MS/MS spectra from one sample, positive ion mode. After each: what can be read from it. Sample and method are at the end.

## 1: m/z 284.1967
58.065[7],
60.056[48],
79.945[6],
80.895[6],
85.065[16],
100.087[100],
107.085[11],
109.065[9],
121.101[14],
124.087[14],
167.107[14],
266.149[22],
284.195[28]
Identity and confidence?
Best ion formula, uncertain: C14H26N3O3+. This ion alone may not settle the call. Confidence 0.71. Retention 76 s.
Fragment ions: 284.195 C14H26N3O3+ (precursor) | 167.107 C10H15O2+ | 124.087 C6H10N3+ | 121.101 C9H13+ | 109.065 C7H9O+ | 107.085 C8H11+ | 100.087 C4H10N3+ | 85.065 C5H9O+ | 58.065 C3H8N+

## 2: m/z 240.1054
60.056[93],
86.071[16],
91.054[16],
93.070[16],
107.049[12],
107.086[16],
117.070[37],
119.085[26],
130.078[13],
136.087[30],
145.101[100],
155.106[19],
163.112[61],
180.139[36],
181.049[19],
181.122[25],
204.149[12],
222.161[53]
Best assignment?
Small ions: 163.112 C11H15O+, 155.106 C9H15O2+, 145.101 C11H13+, 119.085 C9H11+, 117.070 C9H9+, 107.086 C8H11+, 107.049 C7H7O+, 93.070 C7H9+, 91.054 C7H7+, 86.071 C3H8N3+. Possible markers: 91.054 (benzyl or tropylium). Retention 80 s.

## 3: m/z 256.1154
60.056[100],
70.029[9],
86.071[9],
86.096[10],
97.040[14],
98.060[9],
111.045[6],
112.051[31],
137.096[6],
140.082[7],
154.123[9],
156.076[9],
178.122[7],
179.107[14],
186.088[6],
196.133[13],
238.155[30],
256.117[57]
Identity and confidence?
Best ion formula, uncertain: C10H19NNaO5+. This ion alone may not settle the call. Confidence 0.81. Retention 97 s.
Fragment ions: 256.117 C10H19NNaO5+ (precursor) | 154.123 C9H16NO+ | 137.096 C9H13O+ | 111.045 C6H7O2+ | 98.060 C5H8NO+ | 86.096 C5H12N+ | 70.029 C3H4NO+

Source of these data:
Source given for the study: environmental samples
Acquired on: Q Exactive
Study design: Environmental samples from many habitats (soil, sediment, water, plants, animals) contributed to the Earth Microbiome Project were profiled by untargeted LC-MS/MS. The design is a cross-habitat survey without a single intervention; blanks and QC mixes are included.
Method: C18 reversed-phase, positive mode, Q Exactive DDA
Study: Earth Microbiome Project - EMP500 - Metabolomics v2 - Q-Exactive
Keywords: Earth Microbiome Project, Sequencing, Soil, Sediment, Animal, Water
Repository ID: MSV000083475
